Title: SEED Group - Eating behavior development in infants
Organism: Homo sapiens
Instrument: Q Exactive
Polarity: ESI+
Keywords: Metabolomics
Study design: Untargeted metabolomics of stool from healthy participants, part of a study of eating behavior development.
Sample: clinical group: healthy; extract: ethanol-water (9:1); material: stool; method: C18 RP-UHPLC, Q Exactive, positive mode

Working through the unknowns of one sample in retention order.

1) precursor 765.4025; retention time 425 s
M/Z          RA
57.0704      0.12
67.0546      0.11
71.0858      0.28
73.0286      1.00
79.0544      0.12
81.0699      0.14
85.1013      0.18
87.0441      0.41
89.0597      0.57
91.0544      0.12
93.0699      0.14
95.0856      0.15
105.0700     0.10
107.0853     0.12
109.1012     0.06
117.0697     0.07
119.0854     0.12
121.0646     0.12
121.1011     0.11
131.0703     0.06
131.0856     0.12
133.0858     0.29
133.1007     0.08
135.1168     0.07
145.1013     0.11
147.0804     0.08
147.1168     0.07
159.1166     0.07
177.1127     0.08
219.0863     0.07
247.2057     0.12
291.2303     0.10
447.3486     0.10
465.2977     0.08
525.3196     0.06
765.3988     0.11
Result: Low-mass fragments fit 159.1166 C12H15+, 147.1168 C11H15+, 145.1013 C11H13+, 135.1168 C10H15+, 131.0856 C10H11+, 131.0703 C6H11O3+, 121.1011 C9H13+, 121.0646 C8H9O+, 119.0854 C9H11+, 117.0697 C9H9+, 109.1012 C8H13+, 107.0853 C8H11+, 105.0700 C8H9+, 95.0856 C7H11+, 93.0699 C7H9+, 91.0544 C7H7+, 89.0597 C4H9O2+, 87.0441 C4H7O2+, 85.1013 C6H13+, 81.0699 C6H9+, 79.0544 C6H7+, 73.0286 C3H5O2+, 71.0858 C5H11+, 67.0546 C5H7+, 57.0704 C4H9+. Formula: undetermined. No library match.

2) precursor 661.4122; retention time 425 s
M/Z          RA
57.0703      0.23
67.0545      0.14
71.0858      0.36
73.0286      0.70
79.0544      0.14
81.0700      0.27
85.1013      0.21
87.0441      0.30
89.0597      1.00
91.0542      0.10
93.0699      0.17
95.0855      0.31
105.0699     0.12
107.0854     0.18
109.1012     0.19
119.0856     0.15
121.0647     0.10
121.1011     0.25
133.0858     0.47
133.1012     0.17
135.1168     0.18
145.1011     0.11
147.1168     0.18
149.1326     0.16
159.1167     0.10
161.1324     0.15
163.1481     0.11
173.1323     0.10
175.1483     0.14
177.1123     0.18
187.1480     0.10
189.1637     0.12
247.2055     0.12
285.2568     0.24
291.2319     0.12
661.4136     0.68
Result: Tentative composition C32H62NaO12+. This ion alone may not settle the call. Estimated probability 0.63.
Assigned peaks: m/z 57.0703 C4H9+; m/z 67.0545 C5H7+; m/z 71.0858 C5H11+; m/z 73.0286 C3H5O2+; m/z 79.0544 C6H7+; m/z 81.0700 C6H9+; m/z 85.1013 C6H13+; m/z 87.0441 C4H7O2+; m/z 89.0597 C4H9O2+; m/z 91.0542 C7H7+; m/z 93.0699 C7H9+; m/z 95.0855 C7H11+; m/z 105.0699 C8H9+; m/z 107.0854 C8H11+; m/z 109.1012 C8H13+; m/z 119.0856 C9H11+; m/z 121.0647 C8H9O+; m/z 121.1011 C9H13+; m/z 135.1168 C10H15+; m/z 145.1011 C11H13+; m/z 147.1168 C11H15+; m/z 149.1326 C11H17+; m/z 159.1167 C12H15+; m/z 161.1324 C12H17+; m/z 163.1481 C12H19+; m/z 173.1323 C13H17+; m/z 175.1483 C13H19+; m/z 177.1123 C8H17O4+; m/z 187.1480 C14H19+; m/z 189.1637 C14H21+; m/z 247.2055 C17H27O+; m/z 285.2568 C21H33+; m/z 291.2319 C19H31O2+; m/z 661.4136 C32H62NaO12+ precursor

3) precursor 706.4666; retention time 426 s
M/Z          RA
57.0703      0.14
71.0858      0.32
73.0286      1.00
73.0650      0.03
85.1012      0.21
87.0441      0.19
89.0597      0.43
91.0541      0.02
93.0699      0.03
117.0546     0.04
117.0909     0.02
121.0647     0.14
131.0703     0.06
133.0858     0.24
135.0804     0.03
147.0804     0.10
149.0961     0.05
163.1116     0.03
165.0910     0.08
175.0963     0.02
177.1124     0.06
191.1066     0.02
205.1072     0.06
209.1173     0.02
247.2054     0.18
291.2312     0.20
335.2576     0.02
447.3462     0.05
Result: Low-mass fragments fit 131.0703 C6H11O3+, 121.0647 C8H9O+, 89.0597 C4H9O2+, 87.0441 C4H7O2+, 85.1012 C6H13+, 73.0286 C3H5O2+, 71.0858 C5H11+, 57.0703 C4H9+. Tentative formulas, best first: C36H69NO10P+ 0.11. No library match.

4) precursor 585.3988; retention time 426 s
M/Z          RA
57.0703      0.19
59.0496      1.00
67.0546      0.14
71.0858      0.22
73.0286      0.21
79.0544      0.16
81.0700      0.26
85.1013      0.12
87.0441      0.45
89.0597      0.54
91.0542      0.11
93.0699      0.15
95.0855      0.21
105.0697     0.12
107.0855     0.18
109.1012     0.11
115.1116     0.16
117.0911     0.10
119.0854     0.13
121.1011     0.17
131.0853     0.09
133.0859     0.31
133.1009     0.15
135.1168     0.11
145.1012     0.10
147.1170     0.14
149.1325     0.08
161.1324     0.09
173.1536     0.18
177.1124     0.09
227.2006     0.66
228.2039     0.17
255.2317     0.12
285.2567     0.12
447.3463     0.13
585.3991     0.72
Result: Tentative formulas, best first: C32H57O9+ 0.75. The first would be C32H56O9 as [M+H]+. Under C32H57O9+: assigned ions: 447.3463 C28H47O4+, 285.2567 C21H33+, 255.2317 C16H31O2+, 227.2006 C14H27O2+, 173.1536 C10H21O2+, 161.1324 C12H17+, 149.1325 C11H17+, 147.1170 C11H15+, 145.1012 C11H13+, 135.1168 C10H15+, 131.0853 C10H11+, 121.1011 C9H13+, 119.0854 C9H11+, 117.0911 C6H13O2+, 115.1116 C7H15O+, 109.1012 C8H13+, 107.0855 C8H11+, 105.0697 C8H9+, 95.0855 C7H11+, 93.0699 C7H9+, 91.0542 C7H7+, 87.0441 C4H7O2+, 85.1013 C6H13+, 81.0700 C6H9+, 79.0544 C6H7+, 73.0286 C3H5O2+, 71.0858 C5H11+, 67.0546 C5H7+, 59.0496 C3H7O+, 57.0703 C4H9+. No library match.

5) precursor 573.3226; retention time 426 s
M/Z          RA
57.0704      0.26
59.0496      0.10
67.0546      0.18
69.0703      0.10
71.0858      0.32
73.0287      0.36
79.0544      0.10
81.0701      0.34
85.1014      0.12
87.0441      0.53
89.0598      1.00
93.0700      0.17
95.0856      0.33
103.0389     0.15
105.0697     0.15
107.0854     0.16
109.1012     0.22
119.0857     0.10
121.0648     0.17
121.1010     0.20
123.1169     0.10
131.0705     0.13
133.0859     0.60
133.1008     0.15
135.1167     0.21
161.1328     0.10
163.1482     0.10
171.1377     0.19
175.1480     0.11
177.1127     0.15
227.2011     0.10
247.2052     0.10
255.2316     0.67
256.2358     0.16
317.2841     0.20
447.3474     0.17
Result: Tentative composition C25H45N6O9+. This spectrum alone may not be enough to confirm it. Estimated probability 0.55.
Assigned peaks: m/z 57.0704 C4H9+; m/z 59.0496 C3H7O+; m/z 67.0546 C5H7+; m/z 69.0703 C5H9+; m/z 71.0858 C5H11+; m/z 73.0287 C3H5O2+; m/z 79.0544 C6H7+; m/z 81.0701 C6H9+; m/z 85.1014 C6H13+; m/z 87.0441 C4H7O2+; m/z 89.0598 C4H9O2+; m/z 93.0700 C7H9+; m/z 95.0856 C7H11+; m/z 103.0389 C4H7O3+; m/z 105.0697 C8H9+; m/z 107.0854 C8H11+; m/z 109.1012 C8H13+; m/z 119.0857 C9H11+; m/z 121.0648 C8H9O+; m/z 121.1010 C9H13+; m/z 123.1169 C9H15+; m/z 131.0705 C6H11O3+; m/z 135.1167 C10H15+; m/z 161.1328 C12H17+; m/z 163.1482 C12H19+; m/z 171.1377 C10H19O2+; m/z 175.1480 C13H19+; m/z 227.2011 C14H27O2+; m/z 247.2052 C17H27O+; m/z 255.2316 C16H31O2+

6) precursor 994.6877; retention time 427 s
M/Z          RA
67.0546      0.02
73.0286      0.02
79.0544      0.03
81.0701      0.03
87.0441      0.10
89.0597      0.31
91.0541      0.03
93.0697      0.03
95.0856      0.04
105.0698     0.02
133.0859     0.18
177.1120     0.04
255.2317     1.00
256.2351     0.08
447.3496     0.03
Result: [M+NH4]+ of C48H96O19; a weak lead is CCCCCCCCCCCCCC(=O)OCCOCCOCCOCCOCCOCCOCCOCCOCCOCCOCCOCCOCCOCCOCCOCCOCCO or something close to it. Estimated probability 0.68.
Candidates for C48H96O19 [M+NH4]+, with the chance of each: CCCCCCCCCCCCCC(=O)OCCOCCOCCOCCOCCOCCOCCOCCOCCOCCOCCOCCOCCOCCOCCOCCOCCO 68%; none of these 32%
Assigned peaks: m/z 87.0441 C4H7O2+; m/z 89.0597 C4H9O2+; m/z 177.1120 C8H17O4+; m/z 255.2317 C16H31O2+

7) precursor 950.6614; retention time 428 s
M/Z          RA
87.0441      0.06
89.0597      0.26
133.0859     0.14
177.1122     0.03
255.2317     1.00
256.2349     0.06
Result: Likely CCCCCCCCCCCCCC(=O)OCCOCCOCCOCCOCCOCCOCCOCCOCCOCCOCCOCCOCCOCCOCCOCCO or a close isomer (C46H92O18, [M+NH4]+). Class: Fatty Acyls. Estimated probability 0.75.
Candidates for C46H92O18 [M+NH4]+, with the chance of each: CCCCCCCCCCCCCC(=O)OCCOCCOCCOCCOCCOCCOCCOCCOCCOCCOCCOCCOCCOCCOCCOCCO 75%; none of these 25%
Assigned peaks: m/z 87.0441 C4H7O2+; m/z 89.0597 C4H9O2+; m/z 255.2317 C16H31O2+

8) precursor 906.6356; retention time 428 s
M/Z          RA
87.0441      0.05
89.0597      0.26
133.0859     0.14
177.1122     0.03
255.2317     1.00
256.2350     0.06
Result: Likely CCCCCCCCCCCCCC(=O)OCCOCCOCCOCCOCCOCCOCCOCCOCCOCCOCCOCCOCCOCCOCCO or a close isomer (C44H88O17, [M+NH4]+). Estimated probability 0.77.
Candidates for C44H88O17 [M+NH4]+, with the chance of each: CCCCCCCCCCCCCC(=O)OCCOCCOCCOCCOCCOCCOCCOCCOCCOCCOCCOCCOCCOCCOCCO 77%; none of these 23%
Assigned peaks: m/z 87.0441 C4H7O2+; m/z 89.0597 C4H9O2+; m/z 255.2317 C16H31O2+
